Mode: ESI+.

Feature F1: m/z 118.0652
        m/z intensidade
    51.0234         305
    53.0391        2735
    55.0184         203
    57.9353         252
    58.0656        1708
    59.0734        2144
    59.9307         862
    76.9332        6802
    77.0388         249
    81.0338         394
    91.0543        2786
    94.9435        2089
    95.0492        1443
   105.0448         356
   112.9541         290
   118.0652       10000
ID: Main product ions: 91.0543 C7H7+, 53.0391 C4H5+, 51.0234 C4H3+. The ion is C8H8N+. Observed at 444 s.

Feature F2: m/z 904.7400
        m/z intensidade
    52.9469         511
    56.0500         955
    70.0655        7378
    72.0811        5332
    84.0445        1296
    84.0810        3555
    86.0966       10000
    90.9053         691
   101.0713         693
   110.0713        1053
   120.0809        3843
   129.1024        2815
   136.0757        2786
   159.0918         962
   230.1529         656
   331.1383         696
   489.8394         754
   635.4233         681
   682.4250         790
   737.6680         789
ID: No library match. No formula scored well. Fragments with one fitting formula: 120.0809 C8H10N+, 86.0966 C5H12N+, 84.0810 C5H10N+, 72.0811 C4H10N+, 70.0655 C4H8N+. Observed at 319 s.

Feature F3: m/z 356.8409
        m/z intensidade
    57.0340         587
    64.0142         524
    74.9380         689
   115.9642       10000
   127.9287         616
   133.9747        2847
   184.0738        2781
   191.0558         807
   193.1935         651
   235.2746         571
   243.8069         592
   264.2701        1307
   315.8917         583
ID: Likely inorganic or metal-containing ion. Observed at 415 s.

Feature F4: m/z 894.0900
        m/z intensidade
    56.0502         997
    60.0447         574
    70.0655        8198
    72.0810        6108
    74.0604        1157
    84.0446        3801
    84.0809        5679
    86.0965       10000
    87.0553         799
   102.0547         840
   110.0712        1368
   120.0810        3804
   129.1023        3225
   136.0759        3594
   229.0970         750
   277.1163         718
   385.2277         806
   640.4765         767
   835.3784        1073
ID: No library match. No formula scored well. Fragments with one fitting formula: 120.0810 C8H10N+, 86.0965 C5H12N+, 84.0809 C5H10N+, 72.0810 C4H10N+, 70.0655 C4H8N+. Observed at 306 s.

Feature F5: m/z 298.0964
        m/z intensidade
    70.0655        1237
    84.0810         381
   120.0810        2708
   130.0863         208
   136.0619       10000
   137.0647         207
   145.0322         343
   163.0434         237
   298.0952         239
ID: Fragment formulas: 136.0619 C5H6N5+, 120.0810 C8H10N+. Likely 5'-methylthioadenosine, CSCC1OC(n2cnc3c(N)ncnc32)C(O)C1O (C11H15N5O3S, [M+H]+). Class: 5'-deoxyribonucleosides. Observed at 54 s.
Structure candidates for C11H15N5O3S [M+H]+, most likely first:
5'-methylthioadenosine, CSCC1OC(n2cnc3c(N)ncnc32)C(O)C1O, p=85%
other, p=15%

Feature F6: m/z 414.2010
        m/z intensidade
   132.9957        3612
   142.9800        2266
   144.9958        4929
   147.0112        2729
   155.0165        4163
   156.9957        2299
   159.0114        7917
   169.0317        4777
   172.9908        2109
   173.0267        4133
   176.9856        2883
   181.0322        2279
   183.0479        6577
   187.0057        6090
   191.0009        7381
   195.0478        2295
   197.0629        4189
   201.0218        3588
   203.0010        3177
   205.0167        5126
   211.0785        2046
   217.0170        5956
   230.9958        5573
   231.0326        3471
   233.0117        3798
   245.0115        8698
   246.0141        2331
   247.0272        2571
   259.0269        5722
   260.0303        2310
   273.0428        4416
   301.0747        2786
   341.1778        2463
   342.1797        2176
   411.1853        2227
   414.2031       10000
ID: Reads as calcium adduct ion (CaC15H36NO9+). Observed at 446 s.

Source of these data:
Sample origin: Mus musculus
Acquired on: Q Exactive
Preparation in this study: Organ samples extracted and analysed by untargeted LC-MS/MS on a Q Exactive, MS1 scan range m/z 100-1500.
Sample metadata: material: trachea; sex: female
Data set: ABX 3D Mouse Plates 22-28
Keywords: 3DMouse
